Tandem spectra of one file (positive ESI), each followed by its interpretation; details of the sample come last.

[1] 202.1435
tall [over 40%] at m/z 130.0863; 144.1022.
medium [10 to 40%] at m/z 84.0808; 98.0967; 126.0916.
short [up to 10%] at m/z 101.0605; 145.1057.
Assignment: Ion C10H20NO3+, likely [M+H]+ of C10H19NO3; structure open. Likely class: Carboxylic acids and derivatives. This scan alone may not settle the call. Elutes at 1.5 min.
Peak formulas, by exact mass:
84.0808 C5H10N+
98.0967 C6H12N+
101.0605 C5H9O2+
126.0916 C7H12NO+
130.0863 C6H12NO2+
144.1022 C7H14NO2+

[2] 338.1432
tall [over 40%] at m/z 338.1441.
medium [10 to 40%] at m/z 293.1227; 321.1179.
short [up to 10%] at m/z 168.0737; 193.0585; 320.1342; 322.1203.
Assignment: [M+Na]+ of C12H21N5O5; probably N2-Acetyl-glutaminyl-glutamamide, CC(=O)NC(CCC(N)=O)C(=O)NC(CCC(N)=O)C(N)=O or a near isomer. Likely class: Carboxylic acids and derivatives. Elutes at 1.6 min.
Peak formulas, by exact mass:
193.0585 C7H10N2NaO3+
293.1227 C11H18N4NaO4+
320.1342 C12H19N5NaO4+
321.1179 C12H18N4NaO5+
338.1441 C12H21N5NaO5+ (precursor)
Candidates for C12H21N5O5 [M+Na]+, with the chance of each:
N2-Acetyl-glutaminyl-glutamamide, CC(=O)NC(CCC(N)=O)C(=O)NC(CCC(N)=O)C(N)=O, p=0.76
not listed, p=0.24

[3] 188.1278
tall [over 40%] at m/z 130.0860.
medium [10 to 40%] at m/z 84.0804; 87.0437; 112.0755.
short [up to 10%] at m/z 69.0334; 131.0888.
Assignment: Tentatively CC(=O)CC(C)NCCCC(=O)O (C9H17NO3, [M+H]+). Likely class: Carboxylic acids and derivatives. Elutes at 1.9 min.
Peak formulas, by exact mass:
69.0334 C4H5O+
84.0804 C5H10N+
87.0437 C4H7O2+
112.0755 C6H10NO+
130.0860 C6H12NO2+
Candidates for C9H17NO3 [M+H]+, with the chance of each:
CC(=O)CC(C)NCCCC(=O)O, p=0.56
CC(=O)CC(C)NC(C)(C)C(=O)O, p=0.13
not listed, p=0.31

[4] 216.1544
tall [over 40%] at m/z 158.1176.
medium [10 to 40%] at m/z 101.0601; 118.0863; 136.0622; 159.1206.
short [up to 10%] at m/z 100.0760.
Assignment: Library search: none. No formula scored well. Elutes at 3.4 min.

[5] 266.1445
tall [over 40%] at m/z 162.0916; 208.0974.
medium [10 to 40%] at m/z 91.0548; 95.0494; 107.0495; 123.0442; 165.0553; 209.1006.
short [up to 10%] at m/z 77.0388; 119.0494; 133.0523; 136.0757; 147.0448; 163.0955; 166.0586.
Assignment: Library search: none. No formula scored well. Elutes at 4.1 min.

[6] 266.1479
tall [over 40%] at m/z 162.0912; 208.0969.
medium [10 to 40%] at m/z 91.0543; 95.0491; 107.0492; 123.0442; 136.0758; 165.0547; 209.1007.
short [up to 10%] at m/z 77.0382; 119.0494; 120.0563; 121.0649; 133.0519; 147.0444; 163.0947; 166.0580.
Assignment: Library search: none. No formula scored well. Small ions: 77.0382 C6H5+. Elutes at 4.3 min.

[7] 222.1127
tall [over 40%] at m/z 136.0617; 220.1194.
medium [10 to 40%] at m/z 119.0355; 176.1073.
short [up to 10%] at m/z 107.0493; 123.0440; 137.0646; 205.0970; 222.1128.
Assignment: Tentative composition C12H16NO3+. The call may need more than this one scan. Some main peaks are unassigned, so the spectrum may be mixed. Elutes at 5.9 min.

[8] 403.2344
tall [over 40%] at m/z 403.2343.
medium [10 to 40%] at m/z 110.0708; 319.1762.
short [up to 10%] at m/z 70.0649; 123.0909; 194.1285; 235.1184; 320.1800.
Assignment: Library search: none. Tentative formulas, best first: C21H31N4O4+, score 0.31. Small ions: 123.0909 C7H11N2+, 110.0708 C5H8N3+, 70.0649 C4H8N+. Elutes at 6.5 min.

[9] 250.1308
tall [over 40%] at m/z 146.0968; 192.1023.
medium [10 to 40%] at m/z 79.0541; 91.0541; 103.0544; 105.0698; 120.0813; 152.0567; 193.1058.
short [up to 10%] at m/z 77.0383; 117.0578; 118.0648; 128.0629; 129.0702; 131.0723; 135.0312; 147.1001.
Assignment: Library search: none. No formula scored well. Small ions: 146.0968 C10H12N+, 129.0702 C10H9+, 120.0813 C8H10N+, 105.0698 C8H9+, 103.0544 C8H7+, 91.0541 C7H7+, 79.0541 C6H7+, 77.0383 C6H5+. Elutes at 6.7 min.

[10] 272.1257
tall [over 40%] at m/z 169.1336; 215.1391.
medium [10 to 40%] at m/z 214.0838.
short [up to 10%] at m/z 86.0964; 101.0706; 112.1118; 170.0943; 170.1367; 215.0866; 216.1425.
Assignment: Ion formula C14H19NNaO3+; adduct and structure open. Another ion of the same compound would help confirm this. Some main peaks are unassigned, so the spectrum may be mixed. Elutes at 6.8 min.

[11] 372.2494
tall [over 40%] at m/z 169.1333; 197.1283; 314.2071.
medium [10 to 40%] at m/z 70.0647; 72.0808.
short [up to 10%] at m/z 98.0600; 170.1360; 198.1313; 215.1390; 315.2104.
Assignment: Tentative composition C18H34N3O5+. Elutes at 7.3 min.
Peak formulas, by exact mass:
70.0647 C4H8N+
72.0808 C4H10N+
98.0600 C5H8NO+
169.1333 C9H17N2O+
197.1283 C10H17N2O2+
215.1390 C10H19N2O3+
314.2071 C15H28N3O4+

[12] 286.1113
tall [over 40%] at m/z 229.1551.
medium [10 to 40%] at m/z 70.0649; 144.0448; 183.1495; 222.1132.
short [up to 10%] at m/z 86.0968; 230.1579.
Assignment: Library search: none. No formula scored well. Small ions: 86.0968 C5H12N+, 70.0649 C4H8N+. Elutes at 7.5 min.

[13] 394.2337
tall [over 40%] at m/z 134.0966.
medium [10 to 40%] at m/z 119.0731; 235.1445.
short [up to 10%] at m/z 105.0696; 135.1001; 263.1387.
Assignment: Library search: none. Tentative formulas, best first: C20H32N3O5+, score 0.64. Top candidate: [M+H]+ of C20H31N3O5. If C20H32N3O5+: fragments: 263.1387 C14H19N2O3+, 235.1445 C13H19N2O2+, 134.0966 C9H12N+, 105.0696 C8H9+. Elutes at 8.8 min.

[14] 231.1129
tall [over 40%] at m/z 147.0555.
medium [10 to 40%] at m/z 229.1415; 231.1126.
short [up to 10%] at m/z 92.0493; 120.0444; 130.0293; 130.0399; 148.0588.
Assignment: Ion C13H15N2O2+, likely [M+H]+ of C13H14N2O2; structure open. Likely class: Diazanaphthalenes. Elutes at 9.5 min.
Peak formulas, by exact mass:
92.0493 C6H6N+
120.0444 C7H6NO+
147.0555 C8H7N2O+
231.1126 C13H15N2O2+ (precursor)

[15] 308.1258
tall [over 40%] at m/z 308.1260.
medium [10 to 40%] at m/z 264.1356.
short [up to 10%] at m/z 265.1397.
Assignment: Ion C17H19NNaO3+, likely [M+Na]+ of C17H19NO3; structure open. This scan alone may not settle the call. Elutes at 12.4 min.
Peak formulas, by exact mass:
264.1356 C16H19NNaO+
308.1260 C17H19NNaO3+ (precursor)

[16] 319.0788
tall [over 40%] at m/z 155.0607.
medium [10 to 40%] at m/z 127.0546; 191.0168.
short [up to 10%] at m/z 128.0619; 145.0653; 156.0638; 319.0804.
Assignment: Tentative composition C20H15O2S+. Some main peaks are unassigned, so the spectrum may be mixed. Elutes at 15.8 min.

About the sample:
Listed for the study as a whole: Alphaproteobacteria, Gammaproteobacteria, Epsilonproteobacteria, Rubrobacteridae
Mass spectrometer: maXis
Study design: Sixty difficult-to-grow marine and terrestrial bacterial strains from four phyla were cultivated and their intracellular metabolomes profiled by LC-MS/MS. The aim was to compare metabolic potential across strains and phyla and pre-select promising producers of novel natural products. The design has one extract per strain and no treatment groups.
Sample metadata: material: bacterial cells; extract: acetone extract of biomass; method: C18 reversed phase, positive ESI, maXis QToF
Project: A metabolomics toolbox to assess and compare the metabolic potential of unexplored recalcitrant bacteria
